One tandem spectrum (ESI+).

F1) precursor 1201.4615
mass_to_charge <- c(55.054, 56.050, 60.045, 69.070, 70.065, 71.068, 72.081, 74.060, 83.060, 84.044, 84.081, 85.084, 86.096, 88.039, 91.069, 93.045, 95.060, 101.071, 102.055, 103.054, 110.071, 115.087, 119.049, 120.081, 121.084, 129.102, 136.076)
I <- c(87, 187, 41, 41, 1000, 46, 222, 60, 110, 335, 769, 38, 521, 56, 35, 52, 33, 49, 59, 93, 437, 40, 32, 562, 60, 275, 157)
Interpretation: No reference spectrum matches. Formula: undetermined. Small ions: 136.076 C8H10NO+, 129.102 C6H13N2O+, 120.081 C8H10N+, 110.071 C5H8N3+, 103.054 C8H7+, 102.055 C4H8NO2+, 93.045 C5H5N2+, 88.039 C3H6NO2+, 86.096 C5H12N+, 84.081 C5H10N+, 84.044 C4H6NO+, 83.060 C4H7N2+, 74.060 C3H8NO+, 72.081 C4H10N+, 70.065 C4H8N+, 56.050 C3H6N+, 55.054 C4H7+. Possible markers: 136.076 (tyrosine immonium), 120.081 (phenylalanine immonium), 110.071 (histidine immonium). Retention time: 293 s.

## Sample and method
Species: Mus musculus
MS platform: Q Exactive
Material: blood serum
Extract: 70% methanol
Study: BAAT knockout mouse metabolome
Tags: Mouse, bile acid, BAAT
